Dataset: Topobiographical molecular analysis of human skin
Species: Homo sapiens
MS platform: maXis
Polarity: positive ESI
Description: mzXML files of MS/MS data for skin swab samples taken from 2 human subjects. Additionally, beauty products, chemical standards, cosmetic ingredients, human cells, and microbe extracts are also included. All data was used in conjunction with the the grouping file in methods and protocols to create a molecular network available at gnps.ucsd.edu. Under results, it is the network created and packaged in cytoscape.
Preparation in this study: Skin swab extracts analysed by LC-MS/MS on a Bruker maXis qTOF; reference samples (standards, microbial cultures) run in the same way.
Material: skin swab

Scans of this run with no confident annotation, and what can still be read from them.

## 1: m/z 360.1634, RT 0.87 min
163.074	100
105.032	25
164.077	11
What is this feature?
Ion C16H26NO8+, likely [M+NH4]+ of C16H22O8; structure open. This scan alone may not settle the call. (p = 0.71).
Annotated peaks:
- 163.074 = C10H11O2+
- 105.032 = C7H5O+

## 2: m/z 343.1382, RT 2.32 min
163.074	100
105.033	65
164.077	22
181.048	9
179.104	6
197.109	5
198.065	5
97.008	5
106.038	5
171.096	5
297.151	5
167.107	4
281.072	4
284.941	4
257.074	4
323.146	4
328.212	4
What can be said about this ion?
Tentative composition C16H23O8+. This ion alone may not settle the call. (p = 0.66).
Annotated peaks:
- 181.048 = C9H9O4+
- 179.104 = C11H15O2+
- 167.107 = C10H15O2+
- 163.074 = C10H11O2+
- 105.033 = C7H5O+

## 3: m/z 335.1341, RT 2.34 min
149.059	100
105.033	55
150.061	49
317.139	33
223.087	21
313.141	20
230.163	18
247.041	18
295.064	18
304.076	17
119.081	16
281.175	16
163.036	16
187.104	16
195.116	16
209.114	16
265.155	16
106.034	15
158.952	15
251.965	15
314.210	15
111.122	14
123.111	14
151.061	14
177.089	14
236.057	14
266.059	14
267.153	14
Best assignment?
Tentative composition C14H23O9+. This ion alone may not settle the call.

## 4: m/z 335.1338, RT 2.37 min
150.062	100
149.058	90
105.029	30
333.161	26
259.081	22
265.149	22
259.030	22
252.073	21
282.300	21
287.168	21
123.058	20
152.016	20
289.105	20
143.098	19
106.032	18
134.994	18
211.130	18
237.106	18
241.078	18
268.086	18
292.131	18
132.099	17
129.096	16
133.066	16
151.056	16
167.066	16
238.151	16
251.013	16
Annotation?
Tentative composition C14H23O9+. This ion alone may not settle the call.

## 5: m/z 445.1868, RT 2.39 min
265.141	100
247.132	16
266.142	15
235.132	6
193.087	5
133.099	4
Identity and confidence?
Tentative composition C22H30NaO8+. This scan alone may not settle the call. (p = 0.57)

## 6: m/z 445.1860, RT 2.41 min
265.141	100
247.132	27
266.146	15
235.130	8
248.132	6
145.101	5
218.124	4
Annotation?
Tentative composition C22H30NaO8+. This scan alone may not settle the call. (p = 0.65).
Annotated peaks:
- 247.132 = C15H19O3+
- 145.101 = C11H13+

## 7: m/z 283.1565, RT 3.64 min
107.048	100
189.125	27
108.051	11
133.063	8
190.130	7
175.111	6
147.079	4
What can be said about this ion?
Tentative composition C15H23O5+. (p = 0.61).
Annotated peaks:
- 189.125 = C13H17O+
- 175.111 = C12H15O+
- 147.079 = C10H11O+
- 133.063 = C9H9O+
- 107.048 = C7H7O+

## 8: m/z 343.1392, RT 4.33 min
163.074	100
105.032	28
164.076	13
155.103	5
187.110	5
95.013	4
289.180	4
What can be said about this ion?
Tentative composition C16H23O8+. This ion alone may not settle the call. (p = 0.60).
Annotated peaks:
- 187.110 = C13H15O+
- 163.074 = C10H11O2+
- 105.032 = C7H5O+
- 95.013 = C5H3O2+
